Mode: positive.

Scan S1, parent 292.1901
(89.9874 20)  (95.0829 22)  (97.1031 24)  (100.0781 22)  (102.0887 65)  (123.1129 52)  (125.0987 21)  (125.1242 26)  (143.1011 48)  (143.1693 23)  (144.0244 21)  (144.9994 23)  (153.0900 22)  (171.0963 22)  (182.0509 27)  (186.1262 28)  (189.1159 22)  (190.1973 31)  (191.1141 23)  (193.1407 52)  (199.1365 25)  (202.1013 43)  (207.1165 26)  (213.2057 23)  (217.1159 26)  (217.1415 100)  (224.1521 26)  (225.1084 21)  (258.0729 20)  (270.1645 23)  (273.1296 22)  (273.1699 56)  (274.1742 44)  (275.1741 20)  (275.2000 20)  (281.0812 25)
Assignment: Likely formula C17H25NO3 ([M+H]+, ion C17H26NO3+). Some main peaks are unassigned, so the spectrum may be mixed. Retention time: 4.1 min.

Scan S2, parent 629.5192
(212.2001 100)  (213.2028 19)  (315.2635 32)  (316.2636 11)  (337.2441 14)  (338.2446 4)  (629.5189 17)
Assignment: Tentative composition C34H69N4O6+. Retention time: 4.2 min.
Chance of each structure for C17H35N2O3 [2M+H]+: carboxymethyl-[3-(decanoylamino)propyl]-dimethylazanium, CCCCCCCCCC(=O)NCCC[N+](C)(C)CC(=O)O, p=30%; CCCCCCCCCC(=O)NCC(C)[N+](C)(C)CC(=O)O, p=4%; other, p=66%
Peaks: 629.5189 C34H69N4O6+ precursor; 337.2441 C14H33N4O5+; 316.2636 C21H34NO+; 315.2635 C17H35N2O3+; 212.2001 C13H26NO+

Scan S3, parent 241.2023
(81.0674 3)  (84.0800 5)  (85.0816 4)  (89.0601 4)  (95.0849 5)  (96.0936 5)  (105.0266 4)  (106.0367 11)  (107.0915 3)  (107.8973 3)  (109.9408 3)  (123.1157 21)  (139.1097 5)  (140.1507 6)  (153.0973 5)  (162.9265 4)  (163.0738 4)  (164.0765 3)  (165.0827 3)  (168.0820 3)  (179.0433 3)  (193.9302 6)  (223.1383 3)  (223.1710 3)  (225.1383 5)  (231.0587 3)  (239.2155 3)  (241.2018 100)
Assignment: By mass alone: 84.0800 C5H10N+. Retention time: 4.2 min.

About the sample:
Source: Homo sapiens
Acquired on: maXis
Clinical group: healthy
Extract: ethanol-water (1:1)
Material: skin swab, index finger
Method: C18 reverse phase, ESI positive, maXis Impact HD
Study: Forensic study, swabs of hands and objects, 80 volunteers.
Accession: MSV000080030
